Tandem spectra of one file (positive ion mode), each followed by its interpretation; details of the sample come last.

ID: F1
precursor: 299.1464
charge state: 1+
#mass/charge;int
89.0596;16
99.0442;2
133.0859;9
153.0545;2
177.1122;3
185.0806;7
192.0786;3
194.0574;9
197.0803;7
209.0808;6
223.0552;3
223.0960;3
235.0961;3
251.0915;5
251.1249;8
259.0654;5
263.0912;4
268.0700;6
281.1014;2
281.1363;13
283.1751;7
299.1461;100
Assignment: Neutral losses: H2O to 281.1363. Likely formula C13H24O6 ([M+Na]+, ion C13H24NaO6+). This scan alone may not settle the call. Confidence 0.71. Eluted at 1.4 min.

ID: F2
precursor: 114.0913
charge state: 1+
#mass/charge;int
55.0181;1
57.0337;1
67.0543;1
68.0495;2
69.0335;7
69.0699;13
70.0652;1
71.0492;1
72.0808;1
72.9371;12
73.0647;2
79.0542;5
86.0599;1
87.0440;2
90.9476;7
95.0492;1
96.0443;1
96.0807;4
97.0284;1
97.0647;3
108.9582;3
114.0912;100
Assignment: Neutral losses: H2O to 96.0807, H2O + NH3 to 79.0542, CH3NO to 69.0699, C2H7N to 69.0335. Likely formula C6H11NO ([M+H]+, ion C6H12NO+). Confidence 0.78. Eluted at 1.4 min.
Structure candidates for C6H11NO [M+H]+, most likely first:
- Caprolactam, OC1=NCCCCC1 (0.25)
- 3-iminohexan-2-one, CCCC(=N)C(C)=O (0.05)
- other (0.70)

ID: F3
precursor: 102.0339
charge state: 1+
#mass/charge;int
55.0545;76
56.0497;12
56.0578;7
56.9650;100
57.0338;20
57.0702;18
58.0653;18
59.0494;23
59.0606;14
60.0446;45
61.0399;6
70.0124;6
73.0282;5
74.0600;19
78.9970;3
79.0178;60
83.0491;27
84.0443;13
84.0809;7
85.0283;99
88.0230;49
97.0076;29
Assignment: Not annotated. Eluted at 1.5 min.

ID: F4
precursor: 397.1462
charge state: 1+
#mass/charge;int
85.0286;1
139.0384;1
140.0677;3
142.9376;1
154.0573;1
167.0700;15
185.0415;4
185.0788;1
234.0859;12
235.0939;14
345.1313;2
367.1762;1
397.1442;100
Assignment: Neutral losses: C6H10O5 to 235.0939. Tentatively Dihydrosyringin, COc1cc(CCCO)cc(OC)c1OC1OC(CO)C(O)C(O)C1O or a related isomer (C17H26O9, [M+Na]+). Confidence 0.51. Eluted at 1.5 min.
Structure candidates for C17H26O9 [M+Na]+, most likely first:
- Dihydrosyringin, COc1cc(CCCO)cc(OC)c1OC1OC(CO)C(O)C(O)C1O (0.41)
- other (0.59)

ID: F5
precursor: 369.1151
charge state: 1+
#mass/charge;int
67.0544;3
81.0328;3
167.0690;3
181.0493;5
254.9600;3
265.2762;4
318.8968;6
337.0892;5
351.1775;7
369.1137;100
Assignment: Neutral losses: CH4O to 337.0892. Ion formula probably C15H22NaO9+. Eluted at 1.5 min.

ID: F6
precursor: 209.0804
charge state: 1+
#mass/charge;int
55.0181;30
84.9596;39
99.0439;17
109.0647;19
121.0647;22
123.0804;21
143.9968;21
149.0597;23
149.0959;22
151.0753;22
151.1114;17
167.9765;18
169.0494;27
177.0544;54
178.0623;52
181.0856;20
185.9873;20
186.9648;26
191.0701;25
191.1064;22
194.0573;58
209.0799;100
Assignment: Neutral losses: H2O to 191.0701, CH4O to 177.0544, C2H4O2 to 149.0597, C3H2O3 to 123.0804. Ion formula C11H13O4+; adduct and structure open. This scan alone may not settle the call. Confidence 0.97. Eluted at 1.5 min.

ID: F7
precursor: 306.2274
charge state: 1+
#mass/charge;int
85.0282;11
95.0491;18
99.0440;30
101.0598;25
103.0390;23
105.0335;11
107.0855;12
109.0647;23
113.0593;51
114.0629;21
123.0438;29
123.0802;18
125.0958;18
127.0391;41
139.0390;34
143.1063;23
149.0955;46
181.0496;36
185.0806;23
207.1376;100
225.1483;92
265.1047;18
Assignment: Ion formula probably C15H32NO5+. This spectrum alone may not be enough to confirm it. Confidence 0.57. Eluted at 1.5 min.

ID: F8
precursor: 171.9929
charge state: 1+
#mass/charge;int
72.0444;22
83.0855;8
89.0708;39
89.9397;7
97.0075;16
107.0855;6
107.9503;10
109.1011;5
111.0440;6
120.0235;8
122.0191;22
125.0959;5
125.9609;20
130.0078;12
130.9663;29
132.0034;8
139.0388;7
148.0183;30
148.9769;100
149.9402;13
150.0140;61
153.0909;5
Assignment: Reads as iron adduct ion (FeC4H8N2O2+). This scan alone may not settle the call. Confidence 0.92. Eluted at 1.5 min.

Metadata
Source given for the study: built environment
Instrument: Q Exactive
Study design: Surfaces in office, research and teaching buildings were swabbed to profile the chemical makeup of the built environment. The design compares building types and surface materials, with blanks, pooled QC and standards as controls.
Method: C18 positive ESI Q Exactive Plus
Extract: 50% ethanol
Material: linoleum surface swab
Setting: office building
Surface location: floor_addIfOfficeOrLab
Study: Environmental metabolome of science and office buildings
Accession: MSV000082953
